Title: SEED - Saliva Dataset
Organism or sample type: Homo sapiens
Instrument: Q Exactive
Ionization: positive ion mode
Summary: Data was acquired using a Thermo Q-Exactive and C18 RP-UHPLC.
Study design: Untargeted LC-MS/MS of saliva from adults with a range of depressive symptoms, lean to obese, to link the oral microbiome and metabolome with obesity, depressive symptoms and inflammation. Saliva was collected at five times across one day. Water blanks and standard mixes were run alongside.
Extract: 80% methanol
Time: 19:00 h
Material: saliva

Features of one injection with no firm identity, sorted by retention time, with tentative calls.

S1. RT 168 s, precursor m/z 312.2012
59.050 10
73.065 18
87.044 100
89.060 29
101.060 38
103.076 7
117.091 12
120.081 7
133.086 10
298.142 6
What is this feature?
Best ion formula, uncertain: C13H30NO7+.
Peak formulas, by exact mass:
59.050 C3H7O+
73.065 C4H9O+
87.044 C4H7O2+
89.060 C4H9O2+
101.060 C5H9O2+
103.076 C5H11O2+
117.091 C6H13O2+
133.086 C6H13O3+
Structure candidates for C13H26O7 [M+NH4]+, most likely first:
COCCOCCOCCOCCOCCC(=O)OC (0.07)
COCCOCCOCCOCCOCCOC(C)=O (0.07)
other (0.86)

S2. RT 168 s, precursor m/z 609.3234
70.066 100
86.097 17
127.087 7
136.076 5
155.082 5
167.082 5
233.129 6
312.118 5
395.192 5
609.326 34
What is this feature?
Best ion formula, uncertain: C28H45N6O9+. Another ion of the same compound would help confirm this.
Peak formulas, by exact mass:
70.066 C4H8N+
86.097 C5H12N+
127.087 C6H11N2O+
136.076 C8H10NO+
155.082 C7H11N2O2+
167.082 C8H11N2O2+
233.129 C13H17N2O2+
395.192 C18H27N4O6+
609.326 precursor

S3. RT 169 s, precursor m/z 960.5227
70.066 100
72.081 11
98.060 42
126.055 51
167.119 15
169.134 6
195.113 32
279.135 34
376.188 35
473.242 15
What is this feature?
Best ion formula, uncertain: C49H70N9O11+.
Peak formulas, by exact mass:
70.066 C4H8N+
72.081 C4H10N+
98.060 C5H8NO+
126.055 C6H8NO2+
167.119 C9H15N2O+
169.134 C9H17N2O+
195.113 C10H15N2O2+

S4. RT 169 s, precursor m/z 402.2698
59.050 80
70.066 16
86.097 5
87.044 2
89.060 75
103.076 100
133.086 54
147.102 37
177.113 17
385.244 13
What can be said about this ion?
Tentatively COCCOCCOCCOCCOCCOCCOCCOCCO (C17H36O9, [M+NH4]+).
Peak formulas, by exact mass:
59.050 C3H7O+
89.060 C4H9O2+
103.076 C5H11O2+
133.086 C6H13O3+
147.102 C7H15O3+
177.113 C8H17O4+
385.244 C17H37O9+ loss of NH3
Structure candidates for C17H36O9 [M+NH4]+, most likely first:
COCCOCCOCCOCCOCCOCCOCCOCCO (0.70)
other (0.30)

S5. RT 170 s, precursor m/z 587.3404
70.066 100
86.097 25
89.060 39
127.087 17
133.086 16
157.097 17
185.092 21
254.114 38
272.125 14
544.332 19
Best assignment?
Best ion formula, uncertain: C26H47N6O9+.
Peak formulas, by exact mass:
70.066 C4H8N+
86.097 C5H12N+
89.060 C4H9O2+
127.087 C6H11N2O+
133.086 C6H13O3+
157.097 C7H13N2O2+
185.092 C8H13N2O3+
254.114 C11H16N3O4+
272.125 C11H18N3O5+

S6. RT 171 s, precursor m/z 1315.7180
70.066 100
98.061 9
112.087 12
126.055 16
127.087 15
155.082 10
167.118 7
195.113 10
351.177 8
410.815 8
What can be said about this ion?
Low-mass fragments fit 167.118 C9H15N2O+, 155.082 C7H11N2O2+, 127.087 C6H11N2O+, 126.055 C6H8NO2+, 112.087 C5H10N3+, 98.061 C5H8NO+, 70.066 C4H8N+.

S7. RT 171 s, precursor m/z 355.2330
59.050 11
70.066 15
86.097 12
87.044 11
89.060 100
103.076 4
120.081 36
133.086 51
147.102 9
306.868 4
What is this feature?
Low-mass fragments fit 147.102 C7H15O3+, 133.086 C6H13O3+, 120.081 C8H10N+, 89.060 C4H9O2+, 87.044 C4H7O2+, 86.097 C5H12N+, 70.066 C4H8N+, 59.050 C3H7O+.

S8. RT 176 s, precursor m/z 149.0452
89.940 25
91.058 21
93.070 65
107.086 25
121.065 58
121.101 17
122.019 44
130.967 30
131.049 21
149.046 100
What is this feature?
Unknown.

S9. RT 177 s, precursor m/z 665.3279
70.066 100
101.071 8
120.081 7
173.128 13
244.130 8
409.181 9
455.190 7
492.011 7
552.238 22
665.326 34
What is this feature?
C32H46N6NaO8+; most likely C32H46N6O8 as [M+Na]+. No structure assigned. Class: Polypeptides. A better scan would help confirm this.
Peak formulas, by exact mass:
70.066 C4H8N+
101.071 C4H9N2O+
120.081 C8H10N+
173.128 C8H17N2O2+
409.181 C15H26N6NaO6+
552.238 C29H34N3O8+
665.326 precursor
Structure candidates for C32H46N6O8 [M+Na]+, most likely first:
CCC(C)C(NC(=O)C1CCCN1C(=O)CNC(=O)C1CCCN1C(=O)C1CCCN1C(=O)C(N)Cc1ccc(O)cc1)C(=O)O (in silico) (0.07)
CC(C)CC(NC(=O)C1CCCN1C(=O)CNC(=O)C1CCCN1C(=O)C1CCCN1C(=O)C(N)Cc1ccc(O)cc1)C(=O)O (in silico) (0.04)
other (0.89)

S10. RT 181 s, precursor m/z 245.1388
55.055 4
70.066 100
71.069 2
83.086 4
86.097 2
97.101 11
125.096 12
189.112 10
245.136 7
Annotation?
Low-mass fragments fit 125.096 C8H13O+, 97.101 C7H13+, 70.066 C4H8N+.

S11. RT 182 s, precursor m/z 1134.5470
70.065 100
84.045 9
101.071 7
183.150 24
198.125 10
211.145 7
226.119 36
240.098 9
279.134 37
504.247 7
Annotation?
Best ion formula, uncertain: C54H76N11O16+.
Peak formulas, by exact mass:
70.065 C4H8N+
84.045 C4H6NO+
101.071 C4H9N2O+
183.150 C10H19N2O+
211.145 C11H19N2O2+
226.119 C10H16N3O3+
240.098 C10H14N3O4+
279.134 C14H19N2O4+

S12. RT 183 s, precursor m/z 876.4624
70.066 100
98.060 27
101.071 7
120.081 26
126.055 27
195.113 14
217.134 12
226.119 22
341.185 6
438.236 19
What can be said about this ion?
Best ion formula, uncertain: C44H62N9O10+.
Peak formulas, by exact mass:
70.066 C4H8N+
98.060 C5H8NO+
101.071 C4H9N2O+
120.081 C8H10N+
126.055 C6H8NO2+
195.113 C10H15N2O2+
217.134 C13H17N2O+
226.119 C10H16N3O3+
341.185 C16H21N8O+

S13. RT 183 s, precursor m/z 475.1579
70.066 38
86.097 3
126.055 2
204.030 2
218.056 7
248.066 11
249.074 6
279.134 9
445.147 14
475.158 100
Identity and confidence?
Neutral losses: CH2O to 445.147. Low-mass fragments fit 86.097 C5H12N+, 70.066 C4H8N+.

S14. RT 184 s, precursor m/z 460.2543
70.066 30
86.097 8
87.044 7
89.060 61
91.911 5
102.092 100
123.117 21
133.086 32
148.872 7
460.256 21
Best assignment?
Formula candidates: C22H38NO9+, score 0.80. Under C22H38NO9+: assigned ions: 133.086 C6H13O3+, 123.117 C9H15+, 89.060 C4H9O2+, 87.044 C4H7O2+.

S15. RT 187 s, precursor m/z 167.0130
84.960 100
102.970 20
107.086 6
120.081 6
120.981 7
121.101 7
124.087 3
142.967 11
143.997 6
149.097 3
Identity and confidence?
Reads as calcium adduct ion (CaC5H7N2O2+).

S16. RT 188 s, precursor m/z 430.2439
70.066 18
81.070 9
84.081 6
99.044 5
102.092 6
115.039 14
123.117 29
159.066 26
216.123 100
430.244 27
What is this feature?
[M+H]+ of C21H35NO8, probably COC(=O)CCC(=O)OCCN1C(C)(C)CC(OC(=O)CCC(=O)OC)CC1(C)C.
Peak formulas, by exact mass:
70.066 C4H8N+
81.070 C6H9+
84.081 C5H10N+ tetrahydropyridinium (piperidine type)
99.044 C5H7O2+
102.092 C5H12NO+
115.039 C5H7O3+ (piece *C(=O)CCC(=O)OC)
123.117 C9H15+
159.066 C7H11O4+ (piece *CCOC(=O)CCC(=O)OC)
216.123 C10H18NO4+
430.244 precursor
Structure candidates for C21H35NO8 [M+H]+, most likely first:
COC(=O)CCC(=O)OCCN1C(C)(C)CC(OC(=O)CCC(=O)OC)CC1(C)C (0.77)
other (0.23)

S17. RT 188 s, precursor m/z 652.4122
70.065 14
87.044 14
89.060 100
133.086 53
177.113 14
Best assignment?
Best ion formula, uncertain: C28H62NO15+. Class: Organooxygen compounds.
Peak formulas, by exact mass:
87.044 C4H7O2+
89.060 C4H9O2+
133.086 C6H13O3+
177.113 C8H17O4+

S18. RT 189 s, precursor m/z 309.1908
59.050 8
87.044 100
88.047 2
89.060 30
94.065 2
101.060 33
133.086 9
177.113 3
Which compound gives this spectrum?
Best ion formula, uncertain: C14H29O7+. Another ion of the same compound would help confirm this.
Peak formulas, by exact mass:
59.050 C3H7O+
87.044 C4H7O2+
89.060 C4H9O2+
101.060 C5H9O2+
133.086 C6H13O3+

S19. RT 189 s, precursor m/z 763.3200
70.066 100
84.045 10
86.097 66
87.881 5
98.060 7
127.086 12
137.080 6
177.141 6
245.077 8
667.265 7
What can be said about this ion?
Low-mass fragments fit 86.097 C5H12N+, 84.045 C4H6NO+, 70.066 C4H8N+.

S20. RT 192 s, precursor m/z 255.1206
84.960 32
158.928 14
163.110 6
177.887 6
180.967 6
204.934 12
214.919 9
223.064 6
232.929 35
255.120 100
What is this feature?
Likely inorganic or metal-containing ion. A better scan would help confirm this.

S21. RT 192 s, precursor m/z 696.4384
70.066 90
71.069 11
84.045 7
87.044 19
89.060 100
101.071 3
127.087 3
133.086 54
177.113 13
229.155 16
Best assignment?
Best ion formula, uncertain: C30H66NO16+.
Peak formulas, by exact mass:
87.044 C4H7O2+
89.060 C4H9O2+
133.086 C6H13O3+
177.113 C8H17O4+

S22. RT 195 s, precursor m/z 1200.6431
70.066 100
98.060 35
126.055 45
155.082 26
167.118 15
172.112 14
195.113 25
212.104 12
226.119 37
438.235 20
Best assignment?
Best ion formula, uncertain: C59H86N13O14+.
Peak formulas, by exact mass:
70.066 C4H8N+
98.060 C5H8NO+
126.055 C6H8NO2+
155.082 C7H11N2O2+
167.118 C9H15N2O+
172.112 C12H14N+
195.113 C10H15N2O2+
212.104 C9H14N3O3+
226.119 C10H16N3O3+

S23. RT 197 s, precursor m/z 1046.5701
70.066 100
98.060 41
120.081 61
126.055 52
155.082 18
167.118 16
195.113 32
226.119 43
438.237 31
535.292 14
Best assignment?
Low-mass fragments fit 167.118 C9H15N2O+, 155.082 C7H11N2O2+, 126.055 C6H8NO2+, 120.081 C8H10N+, 98.060 C5H8NO+, 70.066 C4H8N+.

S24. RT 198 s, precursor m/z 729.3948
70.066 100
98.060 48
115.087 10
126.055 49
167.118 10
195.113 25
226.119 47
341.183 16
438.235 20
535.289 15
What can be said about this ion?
C35H53N8O9+; most likely C35H52N8O9 as [M+H]+. No structure assigned. Class: Polypeptides.
Peak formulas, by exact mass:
70.066 C4H8N+
98.060 C5H8NO+
115.087 C5H11N2O+
126.055 C6H8NO2+
167.118 C9H15N2O+
195.113 C10H15N2O2+
226.119 C10H16N3O3+
438.235 C20H32N5O6+
Structure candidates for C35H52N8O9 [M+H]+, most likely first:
NC(=O)CCC(NC(=O)C1CCCN1C(=O)C1CCCN1C(=O)C1CCCN1C(=O)C1CCCN1C(=O)C1CCCN1)C(=O)N1CCCC1C(=O)O (in silico) (0.15)
other (0.85)

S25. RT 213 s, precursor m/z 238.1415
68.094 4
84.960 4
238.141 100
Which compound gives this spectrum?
Best ion formula, uncertain: C11H21NNaO3+. A better scan would help confirm this.

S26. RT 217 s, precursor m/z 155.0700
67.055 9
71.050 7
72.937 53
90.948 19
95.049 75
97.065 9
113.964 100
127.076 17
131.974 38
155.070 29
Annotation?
The ion is C8H11O3+. Some main peaks are unassigned, so the spectrum may be mixed.

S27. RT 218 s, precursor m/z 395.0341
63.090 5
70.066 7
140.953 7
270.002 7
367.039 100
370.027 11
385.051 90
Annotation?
Neutral losses: CO to 367.039. Low-mass fragments fit 70.066 C4H8N+.

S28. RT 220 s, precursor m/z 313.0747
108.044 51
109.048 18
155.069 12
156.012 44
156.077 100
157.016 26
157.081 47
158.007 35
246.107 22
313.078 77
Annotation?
Low-mass fragments fit 156.077 C6H10N3O2+, 108.044 C6H6NO+.

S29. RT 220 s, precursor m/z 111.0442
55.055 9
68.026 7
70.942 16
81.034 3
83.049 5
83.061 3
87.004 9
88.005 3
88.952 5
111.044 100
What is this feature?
C6H7O2+; most likely C6H6O2 as [M+H]+. No structure assigned.

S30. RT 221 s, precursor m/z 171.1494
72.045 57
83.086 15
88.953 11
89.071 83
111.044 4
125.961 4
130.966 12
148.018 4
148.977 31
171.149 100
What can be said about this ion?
C9H19N2O+; most likely C9H18N2O as [M+H]+. No structure assigned.
Peak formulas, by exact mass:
72.045 C3H6NO+ loss of C6H13N
83.086 C6H11+ loss of C3H8N2O
89.071 C3H9N2O+ loss of C6H10
171.149 precursor
Structure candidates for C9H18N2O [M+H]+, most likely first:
3-Cyclohexyl-1,1-dimethylurea, CN(C)C(=O)NC1CCCCC1 (0.49)
other (0.51)

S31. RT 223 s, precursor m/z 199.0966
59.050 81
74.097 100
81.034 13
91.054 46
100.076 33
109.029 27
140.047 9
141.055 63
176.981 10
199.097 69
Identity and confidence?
C10H15O4+; most likely C10H14O4 as [M+H]+. No structure assigned.
Peak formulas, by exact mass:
59.050 C3H7O+
81.034 C5H5O+
91.054 C7H7+
109.029 C6H5O2+ loss of C4H10O2
141.055 C7H9O3+ loss of C3H6O
199.097 precursor

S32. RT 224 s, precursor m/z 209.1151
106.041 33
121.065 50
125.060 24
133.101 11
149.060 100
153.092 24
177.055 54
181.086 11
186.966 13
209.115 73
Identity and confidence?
Best ion formula, uncertain: C10H18NaO3+. Another ion of the same compound would help confirm this.

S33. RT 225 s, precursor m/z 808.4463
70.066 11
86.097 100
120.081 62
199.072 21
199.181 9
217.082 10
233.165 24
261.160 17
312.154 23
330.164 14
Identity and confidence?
C38H62N7O12+; most likely C38H61N7O12 as [M+H]+. No structure assigned.
Peak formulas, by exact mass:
70.066 C4H8N+
86.097 C5H12N+
120.081 C8H10N+
199.072 C8H11N2O4+
199.181 C11H23N2O+
217.082 C8H13N2O5+
233.165 C14H21N2O+
261.160 C15H21N2O2+

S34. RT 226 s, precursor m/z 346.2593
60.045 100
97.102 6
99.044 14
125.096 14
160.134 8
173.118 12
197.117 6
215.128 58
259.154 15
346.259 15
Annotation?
Best ion formula, uncertain: C18H36NO5+. A better scan would help confirm this.
Peak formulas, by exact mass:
60.045 C2H6NO+
97.102 C7H13+
99.044 C5H7O2+
125.096 C8H13O+
160.134 C8H18NO2+
173.118 C9H17O3+
215.128 C11H19O4+
259.154 C13H23O5+ loss of C5H13N
346.259 precursor
